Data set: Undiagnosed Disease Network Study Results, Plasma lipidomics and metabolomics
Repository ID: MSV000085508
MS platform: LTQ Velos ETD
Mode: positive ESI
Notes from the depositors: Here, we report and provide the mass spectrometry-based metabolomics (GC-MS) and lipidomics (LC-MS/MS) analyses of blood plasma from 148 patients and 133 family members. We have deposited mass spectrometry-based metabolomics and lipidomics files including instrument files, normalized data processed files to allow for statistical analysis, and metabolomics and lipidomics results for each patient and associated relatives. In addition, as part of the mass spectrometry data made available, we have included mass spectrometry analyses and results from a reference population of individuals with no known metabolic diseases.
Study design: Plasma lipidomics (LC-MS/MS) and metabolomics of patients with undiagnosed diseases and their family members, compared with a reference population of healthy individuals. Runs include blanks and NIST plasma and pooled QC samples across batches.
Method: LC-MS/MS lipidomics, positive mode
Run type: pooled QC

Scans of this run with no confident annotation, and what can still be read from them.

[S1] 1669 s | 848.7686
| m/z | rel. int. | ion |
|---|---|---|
| 313.3204 | 1 |  |
| 547.5256 | 2 |  |
| 549.5874 | 31 |  |
| 551.5756 | 68 | C37H75O2+ |
| 552.3580 | 1 |  |
| 575.5741 | 100 | C39H75O2+ |
| 577.5754 | 21 |  |
| 603.6224 | 6 |  |
| 813.8480 | 2 |  |
| 831.8152 | 10 |  |
Result: Best ion formula, uncertain: C53H102NO6+.

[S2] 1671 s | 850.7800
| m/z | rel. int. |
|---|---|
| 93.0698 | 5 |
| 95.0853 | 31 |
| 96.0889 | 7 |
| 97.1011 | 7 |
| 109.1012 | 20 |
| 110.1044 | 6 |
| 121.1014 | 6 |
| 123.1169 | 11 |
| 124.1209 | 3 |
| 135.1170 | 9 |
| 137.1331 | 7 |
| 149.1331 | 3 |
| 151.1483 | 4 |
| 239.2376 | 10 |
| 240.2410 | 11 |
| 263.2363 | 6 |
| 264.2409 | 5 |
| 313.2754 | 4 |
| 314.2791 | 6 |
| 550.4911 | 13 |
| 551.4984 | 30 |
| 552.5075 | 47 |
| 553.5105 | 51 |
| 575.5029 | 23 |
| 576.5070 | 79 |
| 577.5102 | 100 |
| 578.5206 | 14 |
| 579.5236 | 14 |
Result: Best ion formula, uncertain: C53H102NO6+. What was isolated is the M+2 isotope of that ion.

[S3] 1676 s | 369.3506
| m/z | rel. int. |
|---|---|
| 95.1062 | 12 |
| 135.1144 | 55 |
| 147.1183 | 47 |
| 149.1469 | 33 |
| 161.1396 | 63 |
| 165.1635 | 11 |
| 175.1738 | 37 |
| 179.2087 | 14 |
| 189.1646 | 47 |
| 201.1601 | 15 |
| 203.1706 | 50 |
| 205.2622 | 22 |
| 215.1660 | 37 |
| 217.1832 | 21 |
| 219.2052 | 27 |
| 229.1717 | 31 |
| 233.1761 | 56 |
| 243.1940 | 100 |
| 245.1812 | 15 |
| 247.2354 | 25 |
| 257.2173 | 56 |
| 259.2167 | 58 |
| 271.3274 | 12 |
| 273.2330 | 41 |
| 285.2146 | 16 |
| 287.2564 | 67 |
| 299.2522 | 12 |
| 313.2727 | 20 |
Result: Low-mass fragments fit 165.1635 C12H21+, 161.1396 C6H17N4O+.

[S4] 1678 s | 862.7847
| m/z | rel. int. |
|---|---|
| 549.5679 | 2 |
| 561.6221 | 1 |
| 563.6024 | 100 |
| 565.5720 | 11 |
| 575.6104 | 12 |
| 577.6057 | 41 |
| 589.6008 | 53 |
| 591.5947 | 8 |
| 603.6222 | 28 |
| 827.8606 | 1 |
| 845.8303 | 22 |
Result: The ion is C54H104NO6+. This scan alone may not settle the call.

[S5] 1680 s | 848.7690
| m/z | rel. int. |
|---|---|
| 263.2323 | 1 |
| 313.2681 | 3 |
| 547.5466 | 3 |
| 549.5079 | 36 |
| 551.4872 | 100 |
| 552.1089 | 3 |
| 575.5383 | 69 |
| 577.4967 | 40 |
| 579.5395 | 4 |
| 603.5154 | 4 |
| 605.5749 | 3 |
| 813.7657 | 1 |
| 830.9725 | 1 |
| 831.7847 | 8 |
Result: The ion is C53H102NO6+. This scan alone may not settle the call.

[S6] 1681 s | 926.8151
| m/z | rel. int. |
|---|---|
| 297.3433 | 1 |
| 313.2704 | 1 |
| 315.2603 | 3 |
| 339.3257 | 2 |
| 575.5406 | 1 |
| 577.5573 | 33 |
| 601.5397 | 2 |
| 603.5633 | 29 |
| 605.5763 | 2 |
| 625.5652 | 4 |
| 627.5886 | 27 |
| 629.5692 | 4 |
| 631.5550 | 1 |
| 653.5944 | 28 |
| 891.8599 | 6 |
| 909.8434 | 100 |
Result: Best ion formula, uncertain: C59H108NO6+.

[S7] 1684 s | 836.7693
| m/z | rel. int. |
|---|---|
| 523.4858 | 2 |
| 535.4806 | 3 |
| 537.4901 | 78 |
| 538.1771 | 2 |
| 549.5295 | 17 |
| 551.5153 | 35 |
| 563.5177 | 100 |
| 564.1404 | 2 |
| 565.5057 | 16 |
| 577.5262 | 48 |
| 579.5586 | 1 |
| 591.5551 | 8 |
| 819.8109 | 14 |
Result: Best ion formula, uncertain: C52H102NO6+. This scan alone may not settle the call.

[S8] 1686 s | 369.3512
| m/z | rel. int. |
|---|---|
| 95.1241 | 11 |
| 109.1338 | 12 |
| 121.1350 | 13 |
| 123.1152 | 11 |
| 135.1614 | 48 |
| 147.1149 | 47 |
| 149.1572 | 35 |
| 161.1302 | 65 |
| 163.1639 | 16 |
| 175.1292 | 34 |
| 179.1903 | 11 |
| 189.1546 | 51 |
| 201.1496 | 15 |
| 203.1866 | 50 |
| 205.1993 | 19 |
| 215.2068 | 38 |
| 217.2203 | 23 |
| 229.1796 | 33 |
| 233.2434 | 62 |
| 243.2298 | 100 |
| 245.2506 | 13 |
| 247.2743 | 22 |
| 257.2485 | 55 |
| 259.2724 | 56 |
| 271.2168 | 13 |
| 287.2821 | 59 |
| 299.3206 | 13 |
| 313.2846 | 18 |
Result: Best ion formula, uncertain: C27H45+. This scan alone may not settle the call. Much of the strong signal is not assigned to this ion.

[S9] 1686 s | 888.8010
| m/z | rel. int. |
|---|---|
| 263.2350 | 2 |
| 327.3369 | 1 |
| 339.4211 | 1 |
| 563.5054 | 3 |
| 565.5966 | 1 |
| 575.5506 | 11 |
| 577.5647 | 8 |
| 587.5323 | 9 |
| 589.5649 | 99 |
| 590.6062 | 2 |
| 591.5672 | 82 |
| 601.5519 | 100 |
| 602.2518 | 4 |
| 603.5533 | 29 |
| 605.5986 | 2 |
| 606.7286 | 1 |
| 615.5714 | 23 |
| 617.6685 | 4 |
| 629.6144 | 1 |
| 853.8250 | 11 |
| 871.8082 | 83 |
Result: Best ion formula, uncertain: C56H106NO6+. This scan alone may not settle the call.

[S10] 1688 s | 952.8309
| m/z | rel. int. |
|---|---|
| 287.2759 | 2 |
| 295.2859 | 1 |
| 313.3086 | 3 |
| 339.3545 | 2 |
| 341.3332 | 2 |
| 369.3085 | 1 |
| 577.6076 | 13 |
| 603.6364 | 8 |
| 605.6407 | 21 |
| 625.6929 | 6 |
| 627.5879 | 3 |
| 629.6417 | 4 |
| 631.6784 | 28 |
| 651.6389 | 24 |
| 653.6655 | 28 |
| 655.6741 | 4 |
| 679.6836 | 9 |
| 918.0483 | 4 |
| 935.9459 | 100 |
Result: Best ion formula, uncertain: C61H110NO6+. This scan alone may not settle the call.

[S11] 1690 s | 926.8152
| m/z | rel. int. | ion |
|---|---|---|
| 203.2002 | 1 |  |
| 269.2357 | 4 |  |
| 287.2330 | 9 |  |
| 339.2991 | 2 |  |
| 341.2986 | 2 |  |
| 579.6544 | 1 |  |
| 603.6411 | 6 |  |
| 605.5878 | 100 | C40H77O3+ |
| 625.5394 | 22 | C38H73O6+ |
| 627.5476 | 22 |  |
| 653.5797 | 2 |  |
| 891.8058 | 3 |  |
| 909.8157 | 54 | C59H107NO5+• |
Result: Best ion formula, uncertain: C59H108NO6+. (p = 0.70)

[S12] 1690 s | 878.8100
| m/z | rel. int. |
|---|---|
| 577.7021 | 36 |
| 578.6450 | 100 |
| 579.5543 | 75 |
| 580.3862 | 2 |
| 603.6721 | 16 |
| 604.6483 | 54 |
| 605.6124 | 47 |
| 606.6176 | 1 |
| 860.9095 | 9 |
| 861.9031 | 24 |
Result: Best ion formula, uncertain: C55H106NO6+. What was isolated is the M+2 isotope of that ion.

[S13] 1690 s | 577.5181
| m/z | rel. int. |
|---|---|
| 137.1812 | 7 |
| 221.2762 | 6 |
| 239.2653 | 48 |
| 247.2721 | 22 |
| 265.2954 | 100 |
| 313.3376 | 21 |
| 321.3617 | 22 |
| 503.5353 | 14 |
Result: The ion is C37H69O4+. This scan alone may not settle the call.

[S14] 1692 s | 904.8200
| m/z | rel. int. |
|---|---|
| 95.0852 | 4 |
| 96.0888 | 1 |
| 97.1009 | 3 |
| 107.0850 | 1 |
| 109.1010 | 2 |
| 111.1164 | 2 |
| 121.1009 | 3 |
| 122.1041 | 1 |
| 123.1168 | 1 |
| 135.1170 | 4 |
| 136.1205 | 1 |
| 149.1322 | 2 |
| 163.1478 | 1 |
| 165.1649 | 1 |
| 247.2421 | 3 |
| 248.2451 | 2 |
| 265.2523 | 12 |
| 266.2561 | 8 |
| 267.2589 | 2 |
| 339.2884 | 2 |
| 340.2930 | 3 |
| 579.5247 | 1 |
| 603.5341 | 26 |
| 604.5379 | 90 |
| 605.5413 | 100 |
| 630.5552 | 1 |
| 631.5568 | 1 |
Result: The ion is C57H108NO6+. What was isolated is the M+2 isotope of that ion.

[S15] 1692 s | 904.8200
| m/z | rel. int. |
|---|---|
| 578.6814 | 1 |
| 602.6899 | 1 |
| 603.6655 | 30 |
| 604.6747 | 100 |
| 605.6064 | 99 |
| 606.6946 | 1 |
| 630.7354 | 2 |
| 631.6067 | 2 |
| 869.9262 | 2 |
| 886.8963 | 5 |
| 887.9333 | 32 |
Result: Best ion formula, uncertain: C57H108NO6+. What was isolated is the M+2 isotope of that ion.

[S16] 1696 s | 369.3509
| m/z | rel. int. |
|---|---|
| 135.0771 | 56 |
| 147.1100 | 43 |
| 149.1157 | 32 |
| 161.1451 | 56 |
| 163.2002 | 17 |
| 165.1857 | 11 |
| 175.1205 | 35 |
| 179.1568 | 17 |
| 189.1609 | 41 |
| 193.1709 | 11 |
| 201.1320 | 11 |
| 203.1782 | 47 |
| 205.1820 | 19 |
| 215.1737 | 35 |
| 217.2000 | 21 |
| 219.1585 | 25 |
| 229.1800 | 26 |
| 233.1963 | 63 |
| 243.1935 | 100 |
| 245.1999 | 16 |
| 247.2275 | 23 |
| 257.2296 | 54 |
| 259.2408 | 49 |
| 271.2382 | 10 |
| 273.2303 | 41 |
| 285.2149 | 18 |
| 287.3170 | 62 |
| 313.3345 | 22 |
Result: Best ion formula, uncertain: C27H45+. This scan alone may not settle the call. Much of the strong signal is not assigned to this ion.

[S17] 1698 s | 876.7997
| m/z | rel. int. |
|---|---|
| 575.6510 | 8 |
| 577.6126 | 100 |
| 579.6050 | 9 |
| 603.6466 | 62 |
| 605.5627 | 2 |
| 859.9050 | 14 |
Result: Best ion formula, uncertain: C55H106NO6+.

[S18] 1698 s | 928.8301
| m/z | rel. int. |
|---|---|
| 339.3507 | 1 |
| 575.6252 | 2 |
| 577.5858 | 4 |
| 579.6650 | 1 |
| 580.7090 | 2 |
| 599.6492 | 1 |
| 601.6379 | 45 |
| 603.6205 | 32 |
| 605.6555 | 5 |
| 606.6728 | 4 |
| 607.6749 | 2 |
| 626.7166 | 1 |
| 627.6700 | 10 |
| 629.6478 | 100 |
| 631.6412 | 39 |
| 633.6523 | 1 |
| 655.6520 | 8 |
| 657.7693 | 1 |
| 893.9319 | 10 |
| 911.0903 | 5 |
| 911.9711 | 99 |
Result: Best ion formula, uncertain: C59H110NO6+.

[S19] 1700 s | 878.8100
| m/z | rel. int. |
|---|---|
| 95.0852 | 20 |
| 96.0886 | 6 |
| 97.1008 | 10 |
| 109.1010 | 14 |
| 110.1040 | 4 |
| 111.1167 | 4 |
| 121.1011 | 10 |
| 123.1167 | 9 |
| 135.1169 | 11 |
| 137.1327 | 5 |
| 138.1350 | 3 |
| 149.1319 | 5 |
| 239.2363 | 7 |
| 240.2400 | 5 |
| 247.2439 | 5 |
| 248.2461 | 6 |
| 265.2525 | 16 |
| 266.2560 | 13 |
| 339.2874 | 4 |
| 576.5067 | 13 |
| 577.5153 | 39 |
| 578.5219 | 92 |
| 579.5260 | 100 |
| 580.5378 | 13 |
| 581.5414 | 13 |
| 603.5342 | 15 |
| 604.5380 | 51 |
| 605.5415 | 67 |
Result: Best ion formula, uncertain: C55H106NO6+. What was isolated is the M+2 isotope of that ion.
